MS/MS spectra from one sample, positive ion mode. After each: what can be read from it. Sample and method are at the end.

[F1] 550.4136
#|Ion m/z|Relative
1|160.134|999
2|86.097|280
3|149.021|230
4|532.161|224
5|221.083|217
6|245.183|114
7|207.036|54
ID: Fragments with one fitting formula: 160.134 C8H18NO2+, 86.097 C5H12N+. Commonly read as 86.097 (leucine or isoleucine immonium), though other structures fit. Formula: undetermined. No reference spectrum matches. Elutes at 367 s.

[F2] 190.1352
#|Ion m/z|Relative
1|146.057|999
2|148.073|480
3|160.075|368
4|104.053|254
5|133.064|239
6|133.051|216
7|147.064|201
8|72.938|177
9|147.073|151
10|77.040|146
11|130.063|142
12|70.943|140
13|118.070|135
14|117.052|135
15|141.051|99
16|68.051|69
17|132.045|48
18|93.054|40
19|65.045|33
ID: Fragments with one fitting formula: 77.040 C6H5+, 68.051 C4H6N+. Formula: undetermined. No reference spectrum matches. Elutes at 367 s.

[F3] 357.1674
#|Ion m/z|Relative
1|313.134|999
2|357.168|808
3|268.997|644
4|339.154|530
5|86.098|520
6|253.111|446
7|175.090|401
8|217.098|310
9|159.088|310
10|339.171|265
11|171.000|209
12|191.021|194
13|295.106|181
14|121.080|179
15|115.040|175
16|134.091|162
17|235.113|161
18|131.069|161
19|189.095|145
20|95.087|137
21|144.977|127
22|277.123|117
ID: Fragments with one fitting formula: 115.040 C5H7O3+. Formula: undetermined. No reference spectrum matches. Elutes at 368 s.

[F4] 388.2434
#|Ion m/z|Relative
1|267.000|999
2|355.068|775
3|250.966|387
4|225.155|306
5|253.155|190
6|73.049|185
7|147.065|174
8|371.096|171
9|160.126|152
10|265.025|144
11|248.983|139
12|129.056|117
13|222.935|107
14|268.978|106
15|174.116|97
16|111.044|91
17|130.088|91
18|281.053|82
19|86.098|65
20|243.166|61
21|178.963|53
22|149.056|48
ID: Fragments with one fitting formula: 129.056 C6H9O3+, 86.098 C5H12N+. Formula: undetermined. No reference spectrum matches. Elutes at 368 s.

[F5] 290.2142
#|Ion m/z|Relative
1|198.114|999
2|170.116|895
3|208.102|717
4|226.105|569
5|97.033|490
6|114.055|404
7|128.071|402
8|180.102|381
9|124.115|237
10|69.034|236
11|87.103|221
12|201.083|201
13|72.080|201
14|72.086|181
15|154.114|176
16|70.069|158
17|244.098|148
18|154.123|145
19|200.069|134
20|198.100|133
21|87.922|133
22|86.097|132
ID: Tentative composition C14H29N2O4+. The selected precursor is its M+1 isotope peak. Elutes at 370 s.

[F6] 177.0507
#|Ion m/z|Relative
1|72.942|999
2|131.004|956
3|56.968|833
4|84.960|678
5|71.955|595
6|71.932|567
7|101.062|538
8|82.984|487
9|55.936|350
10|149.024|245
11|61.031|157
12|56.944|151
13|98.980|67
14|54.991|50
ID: Tentative composition C8H10NaO3+. Another ion of the same compound would help confirm this. Much of the strong signal is not assigned to this ion. Elutes at 374 s.

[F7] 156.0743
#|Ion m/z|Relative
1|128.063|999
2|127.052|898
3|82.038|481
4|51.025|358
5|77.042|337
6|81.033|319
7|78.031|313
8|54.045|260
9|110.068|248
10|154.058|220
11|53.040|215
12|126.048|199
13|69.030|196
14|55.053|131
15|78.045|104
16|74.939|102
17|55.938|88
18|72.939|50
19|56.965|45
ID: Losses from the precursor: CH2O2 to 110.068. Fragments with one fitting formula: 55.053 C4H7+. Formula: undetermined. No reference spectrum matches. Elutes at 375 s.

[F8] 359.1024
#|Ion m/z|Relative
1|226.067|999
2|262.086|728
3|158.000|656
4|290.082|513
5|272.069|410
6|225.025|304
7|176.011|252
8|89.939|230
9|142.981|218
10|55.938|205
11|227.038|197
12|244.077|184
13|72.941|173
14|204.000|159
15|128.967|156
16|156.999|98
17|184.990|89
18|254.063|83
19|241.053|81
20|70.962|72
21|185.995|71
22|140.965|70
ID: Probably not a sample metabolite as such: iron adduct ion, FeC14H25NO6+. Elutes at 375 s.

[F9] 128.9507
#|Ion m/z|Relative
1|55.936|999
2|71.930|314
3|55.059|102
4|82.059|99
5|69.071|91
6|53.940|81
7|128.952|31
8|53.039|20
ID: Likely inorganic or metal-containing ion. Elutes at 384 s.

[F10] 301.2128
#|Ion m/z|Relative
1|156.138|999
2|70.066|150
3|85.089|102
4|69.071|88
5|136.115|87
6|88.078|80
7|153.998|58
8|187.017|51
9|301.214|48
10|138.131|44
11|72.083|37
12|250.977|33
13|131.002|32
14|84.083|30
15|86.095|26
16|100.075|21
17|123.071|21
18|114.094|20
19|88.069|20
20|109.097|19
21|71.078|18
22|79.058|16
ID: Fragments with one fitting formula: 69.071 C5H9+. Candidate ion formulas, none certain: C15H29N2O4+ (score 0.12, explains 35%). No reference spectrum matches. Elutes at 387 s.

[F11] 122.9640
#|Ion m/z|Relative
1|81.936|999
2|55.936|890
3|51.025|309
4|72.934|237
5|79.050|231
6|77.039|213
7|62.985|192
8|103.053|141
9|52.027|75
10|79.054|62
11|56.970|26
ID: Likely inorganic or metal-containing ion. Elutes at 392 s.

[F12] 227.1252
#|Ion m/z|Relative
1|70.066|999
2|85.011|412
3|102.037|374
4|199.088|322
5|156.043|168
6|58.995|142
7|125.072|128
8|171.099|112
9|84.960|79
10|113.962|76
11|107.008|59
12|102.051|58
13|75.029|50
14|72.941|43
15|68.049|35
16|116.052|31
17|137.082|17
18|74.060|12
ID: Formula: undetermined. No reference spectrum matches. Elutes at 393 s.

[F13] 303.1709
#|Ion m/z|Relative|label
1|303.171|999|C17H23N2O3+ (precursor)
2|183.113|435|C9H15N2O2+
3|121.064|302|C8H9O+
4|97.077|183|C5H9N2+
5|77.040|123|
6|103.056|95|
7|217.135|92|C13H17N2O+ loss of C4H6O2
8|238.896|64|
9|91.055|50|C7H7+
10|93.075|20|
11|87.041|19|
12|190.089|14|
13|144.139|12|
ID: C17H23N2O3+; most likely C17H22N2O3 as [M+H]+. No structure assigned. Elutes at 395 s.

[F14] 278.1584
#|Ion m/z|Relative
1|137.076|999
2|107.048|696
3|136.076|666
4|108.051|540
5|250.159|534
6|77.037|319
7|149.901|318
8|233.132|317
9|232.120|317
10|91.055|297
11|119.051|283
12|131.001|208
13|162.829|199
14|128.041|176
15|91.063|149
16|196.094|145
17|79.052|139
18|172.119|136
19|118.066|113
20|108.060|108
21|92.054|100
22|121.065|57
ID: Fragments with one fitting formula: 136.076 C8H10NO+, 118.066 C8H8N+, 91.055 C7H7+. Commonly read as 136.076 (tyrosine immonium), 91.055 (benzyl or tropylium), though other structures fit. Formula: undetermined. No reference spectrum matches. Elutes at 397 s.

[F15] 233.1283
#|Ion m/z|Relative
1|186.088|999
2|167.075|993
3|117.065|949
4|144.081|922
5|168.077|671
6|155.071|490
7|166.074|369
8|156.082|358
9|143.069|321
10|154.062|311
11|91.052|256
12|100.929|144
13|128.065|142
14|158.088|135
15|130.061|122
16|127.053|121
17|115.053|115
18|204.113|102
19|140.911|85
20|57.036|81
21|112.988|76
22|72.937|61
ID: Tentative composition C13H17N2O2+. A better scan would help confirm this. Much of the strong signal is not assigned to this ion. Elutes at 399 s.

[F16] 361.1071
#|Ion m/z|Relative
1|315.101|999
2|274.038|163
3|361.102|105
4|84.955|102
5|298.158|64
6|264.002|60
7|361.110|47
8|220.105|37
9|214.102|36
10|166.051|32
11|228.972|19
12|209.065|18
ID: Losses from the precursor: CH2O2 to 315.101. Candidate ion formulas, none certain: C14H21N2O7S+ (score 0.19, explains 69%). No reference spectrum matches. Elutes at 399 s.

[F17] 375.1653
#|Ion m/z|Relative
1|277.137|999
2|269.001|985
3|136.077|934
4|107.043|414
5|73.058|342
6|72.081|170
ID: Fragments with one fitting formula: 136.077 C8H10NO+, 72.081 C4H10N+. Commonly read as 136.077 (tyrosine immonium), though other structures fit. Formula: undetermined. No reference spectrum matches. Elutes at 400 s.

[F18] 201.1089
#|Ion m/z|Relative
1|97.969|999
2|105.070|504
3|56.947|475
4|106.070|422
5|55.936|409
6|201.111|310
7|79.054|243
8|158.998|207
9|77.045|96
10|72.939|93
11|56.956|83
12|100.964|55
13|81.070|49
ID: Formula: undetermined. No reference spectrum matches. Elutes at 402 s.

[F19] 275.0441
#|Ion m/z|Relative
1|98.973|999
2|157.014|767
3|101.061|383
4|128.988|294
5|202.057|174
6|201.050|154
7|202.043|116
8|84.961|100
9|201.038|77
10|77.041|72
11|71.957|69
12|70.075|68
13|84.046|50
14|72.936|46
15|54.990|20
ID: Losses from the precursor: C6H10O4 to 128.988. Fragments with one fitting formula: 101.061 C5H9O2+. Formula: undetermined. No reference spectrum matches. Elutes at 402 s.

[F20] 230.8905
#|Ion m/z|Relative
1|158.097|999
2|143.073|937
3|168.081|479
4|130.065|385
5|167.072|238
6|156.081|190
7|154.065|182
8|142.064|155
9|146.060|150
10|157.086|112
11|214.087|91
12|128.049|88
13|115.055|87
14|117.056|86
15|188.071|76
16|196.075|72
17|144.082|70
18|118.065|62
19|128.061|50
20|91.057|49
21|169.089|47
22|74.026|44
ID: Formula: undetermined. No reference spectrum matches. Elutes at 404 s.

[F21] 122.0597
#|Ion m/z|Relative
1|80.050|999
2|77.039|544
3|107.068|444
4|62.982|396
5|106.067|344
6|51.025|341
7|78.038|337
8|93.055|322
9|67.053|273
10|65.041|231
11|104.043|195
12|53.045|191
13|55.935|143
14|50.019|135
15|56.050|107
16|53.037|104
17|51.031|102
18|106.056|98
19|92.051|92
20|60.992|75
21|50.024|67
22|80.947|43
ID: Losses from the precursor: C2H2O to 80.050, CH3NO to 77.039. Fragments with one fitting formula: 80.050 C5H6N+, 77.039 C6H5+, 56.050 C3H6N+. Formula: undetermined. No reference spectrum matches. Elutes at 405 s.

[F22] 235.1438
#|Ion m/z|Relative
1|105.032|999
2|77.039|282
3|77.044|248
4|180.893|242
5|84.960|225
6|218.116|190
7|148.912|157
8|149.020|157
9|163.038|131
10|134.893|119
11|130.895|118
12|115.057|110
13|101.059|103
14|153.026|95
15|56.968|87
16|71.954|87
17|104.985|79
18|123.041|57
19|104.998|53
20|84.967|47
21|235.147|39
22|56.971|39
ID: C13H19N2O2+; most likely C13H18N2O2 as [M+H]+. No structure assigned. Elutes at 405 s.

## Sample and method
Source given for the study: vinegar
Mass spectrometer: Agilent 5977B,  TripleTOF5600
Run details: material: commercial vinegar
Data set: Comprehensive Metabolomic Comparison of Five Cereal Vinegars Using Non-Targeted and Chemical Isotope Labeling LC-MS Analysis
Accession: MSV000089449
